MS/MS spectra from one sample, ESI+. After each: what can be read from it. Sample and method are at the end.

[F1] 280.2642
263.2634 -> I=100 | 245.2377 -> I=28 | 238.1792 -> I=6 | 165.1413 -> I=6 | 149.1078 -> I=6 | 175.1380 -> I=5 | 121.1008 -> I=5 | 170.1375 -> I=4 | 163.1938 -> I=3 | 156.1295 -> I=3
Composition C18H34NO+; not identified further. A better scan would help confirm this. RT 64 s.

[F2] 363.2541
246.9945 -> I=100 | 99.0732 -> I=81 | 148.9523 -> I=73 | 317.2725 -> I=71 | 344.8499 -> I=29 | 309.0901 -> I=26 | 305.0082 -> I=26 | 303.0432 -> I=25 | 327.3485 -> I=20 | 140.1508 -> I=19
Best ion formula, uncertain: C22H35O4+. A better scan would help confirm this. Much of the strong signal is not assigned to this ion. RT 32 s.

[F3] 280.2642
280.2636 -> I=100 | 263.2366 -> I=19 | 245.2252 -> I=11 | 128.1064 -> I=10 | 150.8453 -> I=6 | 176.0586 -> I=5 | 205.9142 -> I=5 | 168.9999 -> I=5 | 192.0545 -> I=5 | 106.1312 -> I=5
Tentatively the lipid FA 18:2 amide (C18H33NO, [M+H]+). RT 42 s.

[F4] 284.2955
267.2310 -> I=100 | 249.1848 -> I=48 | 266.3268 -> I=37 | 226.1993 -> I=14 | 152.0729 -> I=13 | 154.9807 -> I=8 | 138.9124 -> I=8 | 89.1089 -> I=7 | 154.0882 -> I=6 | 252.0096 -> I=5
Best ion formula, uncertain: C18H38NO+. Much of the strong signal is not assigned to this ion. RT 67 s.

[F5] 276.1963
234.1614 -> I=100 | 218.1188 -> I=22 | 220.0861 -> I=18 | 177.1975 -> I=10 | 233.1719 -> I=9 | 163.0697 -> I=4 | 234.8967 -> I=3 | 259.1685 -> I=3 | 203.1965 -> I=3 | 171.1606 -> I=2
Best ion formula, uncertain: C17H26NO2+. A better scan would help confirm this. (p = 0.69). RT 27 s.
Annotated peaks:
  218.1188 C13H16NO2+ (loss of C4H10)
  234.1614 C15H22O2+•

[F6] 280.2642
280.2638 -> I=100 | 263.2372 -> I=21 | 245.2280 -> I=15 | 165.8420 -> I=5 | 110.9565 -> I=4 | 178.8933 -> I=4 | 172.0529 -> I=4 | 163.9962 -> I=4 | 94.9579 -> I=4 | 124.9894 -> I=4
Composition C18H34NO+; not identified further. RT 64 s.

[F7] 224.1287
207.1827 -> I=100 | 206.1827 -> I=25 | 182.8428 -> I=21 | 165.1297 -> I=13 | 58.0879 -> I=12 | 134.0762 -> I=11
Best ion formula, uncertain: C12H18NO3+. A better scan would help confirm this. Much of the strong signal is not assigned to this ion. RT 37 s.

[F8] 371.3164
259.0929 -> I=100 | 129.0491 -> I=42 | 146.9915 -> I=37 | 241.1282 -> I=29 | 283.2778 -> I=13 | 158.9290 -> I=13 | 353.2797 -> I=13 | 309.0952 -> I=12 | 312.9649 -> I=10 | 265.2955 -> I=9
Best ion formula, uncertain: C22H43O4+. A better scan would help confirm this. Much of the strong signal is not assigned to this ion. RT 19 s.

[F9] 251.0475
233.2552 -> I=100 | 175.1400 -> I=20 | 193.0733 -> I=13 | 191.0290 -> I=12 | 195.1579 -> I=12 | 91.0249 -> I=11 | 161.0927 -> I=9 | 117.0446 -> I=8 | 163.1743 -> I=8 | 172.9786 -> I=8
Small ions: 117.0446 C7H5N2+. RT 66 s.

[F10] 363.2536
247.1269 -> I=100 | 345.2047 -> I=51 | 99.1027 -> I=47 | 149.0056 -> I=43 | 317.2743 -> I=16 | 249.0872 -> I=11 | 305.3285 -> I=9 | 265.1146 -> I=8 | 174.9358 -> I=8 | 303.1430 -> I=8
Best ion formula, uncertain: C22H35O4+. Much of the strong signal is not assigned to this ion. RT 53 s.

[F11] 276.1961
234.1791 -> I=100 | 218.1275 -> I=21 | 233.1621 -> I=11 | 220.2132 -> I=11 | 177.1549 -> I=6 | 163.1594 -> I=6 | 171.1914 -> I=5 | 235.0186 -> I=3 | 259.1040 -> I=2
Best ion formula, uncertain: C17H26NO2+. A better scan would help confirm this. Much of the strong signal is not assigned to this ion. RT 59 s.

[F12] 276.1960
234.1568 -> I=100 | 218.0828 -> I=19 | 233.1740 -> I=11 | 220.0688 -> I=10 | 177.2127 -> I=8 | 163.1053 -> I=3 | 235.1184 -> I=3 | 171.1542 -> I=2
Best ion formula, uncertain: C17H26NO2+. Much of the strong signal is not assigned to this ion. RT 16 s.

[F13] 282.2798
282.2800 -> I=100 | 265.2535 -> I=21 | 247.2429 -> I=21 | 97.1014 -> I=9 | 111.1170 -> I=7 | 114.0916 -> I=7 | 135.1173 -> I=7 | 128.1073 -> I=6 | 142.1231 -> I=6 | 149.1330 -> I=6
Tentatively the lipid FA 18:1 amide (C18H35NO, [M+H]+). (p = 0.61). RT 55 s.
Annotated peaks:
  97.1014 C7H13+ (loss of C11H23NO)
  111.1170 C8H15+ (loss of C10H21NO)
  114.0916 C6H12NO+ (loss of C12H24)
  128.1073 C7H14NO+ (loss of C11H22)
  135.1173 C10H15+ (loss of C8H21NO)
  142.1231 C8H16NO+ (loss of C10H20)
  149.1330 C11H17+ (loss of C7H19NO)
  247.2429 C18H31+ (loss of H2O + NH3)
  265.2535 C18H33O+ (loss of NH3)
  282.2800 C18H36NO+ precursor

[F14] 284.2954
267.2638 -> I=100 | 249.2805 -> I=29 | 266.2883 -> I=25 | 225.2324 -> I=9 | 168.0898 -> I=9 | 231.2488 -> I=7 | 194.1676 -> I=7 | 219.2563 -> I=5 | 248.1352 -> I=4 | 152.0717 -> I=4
Best ion formula, uncertain: C18H38NO+. Much of the strong signal is not assigned to this ion. RT 35 s.

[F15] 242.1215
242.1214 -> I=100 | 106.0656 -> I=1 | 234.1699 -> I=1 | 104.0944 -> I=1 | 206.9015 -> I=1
Best ion formula, uncertain: C12H20NO2S+. RT 39 s.

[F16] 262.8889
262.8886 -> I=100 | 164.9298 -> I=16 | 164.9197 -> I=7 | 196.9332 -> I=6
Reads as inorganic or metal-containing ion. A better scan would help confirm this. (p = 0.78). RT 71 s.

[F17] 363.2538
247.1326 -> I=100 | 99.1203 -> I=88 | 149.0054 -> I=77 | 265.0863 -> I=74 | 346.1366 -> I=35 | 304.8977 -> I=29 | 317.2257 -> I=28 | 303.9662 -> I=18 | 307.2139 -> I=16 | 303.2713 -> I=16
Best ion formula, uncertain: C22H35O4+. Much of the strong signal is not assigned to this ion. RT 73 s.

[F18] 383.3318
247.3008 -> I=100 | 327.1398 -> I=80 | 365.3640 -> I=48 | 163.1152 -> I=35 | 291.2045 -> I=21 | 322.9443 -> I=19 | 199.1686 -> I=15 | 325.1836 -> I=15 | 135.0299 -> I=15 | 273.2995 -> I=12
Small ions: 135.0299 C5H3N4O+. RT 30 s.

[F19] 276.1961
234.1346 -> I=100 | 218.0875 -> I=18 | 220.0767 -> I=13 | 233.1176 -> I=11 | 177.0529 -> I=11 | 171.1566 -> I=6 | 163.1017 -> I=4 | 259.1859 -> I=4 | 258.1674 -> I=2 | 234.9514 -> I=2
Composition C17H26NO2+; not identified further. A better scan would help confirm this. Much of the strong signal is not assigned to this ion. RT 6 s.

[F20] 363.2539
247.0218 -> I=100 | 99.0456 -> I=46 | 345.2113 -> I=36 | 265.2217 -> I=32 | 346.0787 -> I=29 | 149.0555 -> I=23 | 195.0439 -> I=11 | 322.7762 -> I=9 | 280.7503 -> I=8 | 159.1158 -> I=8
Best ion formula, uncertain: C22H35O4+. A better scan would help confirm this. Much of the strong signal is not assigned to this ion. RT 9 s.

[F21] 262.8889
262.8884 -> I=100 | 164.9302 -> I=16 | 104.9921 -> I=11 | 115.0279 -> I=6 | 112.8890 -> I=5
Reads as inorganic or metal-containing ion. A better scan would help confirm this. (p = 0.78). RT 61 s.

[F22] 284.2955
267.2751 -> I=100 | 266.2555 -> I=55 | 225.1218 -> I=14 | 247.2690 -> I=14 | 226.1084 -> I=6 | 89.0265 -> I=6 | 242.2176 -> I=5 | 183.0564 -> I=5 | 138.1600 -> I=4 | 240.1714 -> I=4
Best ion formula, uncertain: C18H38NO+. Much of the strong signal is not assigned to this ion. RT 14 s.

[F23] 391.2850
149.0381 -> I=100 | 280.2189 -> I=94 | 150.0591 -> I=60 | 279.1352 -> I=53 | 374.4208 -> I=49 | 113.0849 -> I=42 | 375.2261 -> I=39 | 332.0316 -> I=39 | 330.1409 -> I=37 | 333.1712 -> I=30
Best ion formula, uncertain: C24H39O4+. Much of the strong signal is not assigned to this ion. RT 72 s.

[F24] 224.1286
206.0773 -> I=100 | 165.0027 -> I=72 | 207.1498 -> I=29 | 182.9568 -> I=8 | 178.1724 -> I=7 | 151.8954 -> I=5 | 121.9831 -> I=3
Best ion formula, uncertain: C12H18NO3+. Much of the strong signal is not assigned to this ion. RT 5 s.

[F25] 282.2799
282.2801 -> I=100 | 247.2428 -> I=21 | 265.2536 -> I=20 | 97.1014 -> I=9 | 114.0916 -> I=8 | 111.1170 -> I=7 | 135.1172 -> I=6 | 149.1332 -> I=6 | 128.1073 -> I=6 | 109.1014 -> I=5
Tentatively the lipid FA 18:1 amide (C18H35NO, [M+H]+). (p = 0.61). RT 12 s.
Annotated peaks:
  97.1014 C7H13+ (loss of C11H23NO)
  109.1014 C8H13+ (loss of C10H23NO)
  111.1170 C8H15+ (loss of C10H21NO)
  114.0916 C6H12NO+ (loss of C12H24)
  128.1073 C7H14NO+ (loss of C11H22)
  135.1172 C10H15+ (loss of C8H21NO)
  149.1332 C11H17+ (loss of C7H19NO)
  247.2428 C18H31+ (loss of H2O + NH3)
  265.2536 C18H33O+ (loss of NH3)
  282.2801 C18H36NO+ precursor

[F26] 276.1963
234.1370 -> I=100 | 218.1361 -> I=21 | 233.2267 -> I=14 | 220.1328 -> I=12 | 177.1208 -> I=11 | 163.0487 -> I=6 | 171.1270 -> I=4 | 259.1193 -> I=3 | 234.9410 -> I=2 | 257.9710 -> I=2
Best ion formula, uncertain: C17H26NO2+. Much of the strong signal is not assigned to this ion. RT 38 s.

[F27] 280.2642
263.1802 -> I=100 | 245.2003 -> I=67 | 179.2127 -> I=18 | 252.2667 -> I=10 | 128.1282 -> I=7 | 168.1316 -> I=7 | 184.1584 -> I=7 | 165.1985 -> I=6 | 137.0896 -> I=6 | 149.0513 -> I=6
Composition C18H34NO+; not identified further. A better scan would help confirm this. Much of the strong signal is not assigned to this ion. RT 43 s.

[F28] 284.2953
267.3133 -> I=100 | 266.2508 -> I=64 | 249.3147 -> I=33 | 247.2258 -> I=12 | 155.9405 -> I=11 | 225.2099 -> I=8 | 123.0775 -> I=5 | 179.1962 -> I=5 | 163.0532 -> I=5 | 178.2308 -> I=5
Best ion formula, uncertain: C18H38NO+. Much of the strong signal is not assigned to this ion. RT 57 s.

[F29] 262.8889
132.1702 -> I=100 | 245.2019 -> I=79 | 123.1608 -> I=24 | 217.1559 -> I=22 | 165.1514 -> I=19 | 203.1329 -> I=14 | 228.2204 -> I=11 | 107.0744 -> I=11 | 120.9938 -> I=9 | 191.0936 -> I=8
Reads as inorganic or metal-containing ion. A better scan would help confirm this. (p = 0.78). RT 62 s.

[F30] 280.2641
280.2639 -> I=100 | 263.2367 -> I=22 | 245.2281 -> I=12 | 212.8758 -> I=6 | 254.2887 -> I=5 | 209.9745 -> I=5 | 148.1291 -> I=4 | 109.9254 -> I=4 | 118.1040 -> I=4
Composition C18H34NO+; not identified further. RT 53 s.

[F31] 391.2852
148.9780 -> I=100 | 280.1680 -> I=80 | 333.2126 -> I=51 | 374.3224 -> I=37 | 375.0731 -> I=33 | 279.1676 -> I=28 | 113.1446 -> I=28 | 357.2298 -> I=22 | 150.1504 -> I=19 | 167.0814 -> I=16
Best ion formula, uncertain: C24H39O4+. A better scan would help confirm this. Much of the strong signal is not assigned to this ion. RT 19 s.

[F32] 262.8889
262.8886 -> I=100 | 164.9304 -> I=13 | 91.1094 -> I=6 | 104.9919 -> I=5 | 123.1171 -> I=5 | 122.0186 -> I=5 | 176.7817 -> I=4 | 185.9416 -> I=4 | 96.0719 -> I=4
Reads as inorganic or metal-containing ion. A better scan would help confirm this. (p = 0.78). RT 50 s.

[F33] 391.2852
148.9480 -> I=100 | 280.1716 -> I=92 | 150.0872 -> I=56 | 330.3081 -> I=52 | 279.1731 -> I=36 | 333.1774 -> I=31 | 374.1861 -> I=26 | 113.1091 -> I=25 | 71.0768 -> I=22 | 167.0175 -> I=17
Best ion formula, uncertain: C24H39O4+. A better scan would help confirm this. Much of the strong signal is not assigned to this ion. RT 61 s.

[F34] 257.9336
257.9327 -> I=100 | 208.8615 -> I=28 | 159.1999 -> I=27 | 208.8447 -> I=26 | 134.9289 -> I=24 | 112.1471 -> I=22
Reads as inorganic or metal-containing ion. (p = 0.65). RT 48 s.

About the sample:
Sample origin: Homo sapiens
Mass spectrometer: LTQ Orbitrap Velos
Study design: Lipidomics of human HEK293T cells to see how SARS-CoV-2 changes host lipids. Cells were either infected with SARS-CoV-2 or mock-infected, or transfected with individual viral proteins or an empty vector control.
Material: cells
Strain: HEK293T-ACE2
Treatment: mock infection
Data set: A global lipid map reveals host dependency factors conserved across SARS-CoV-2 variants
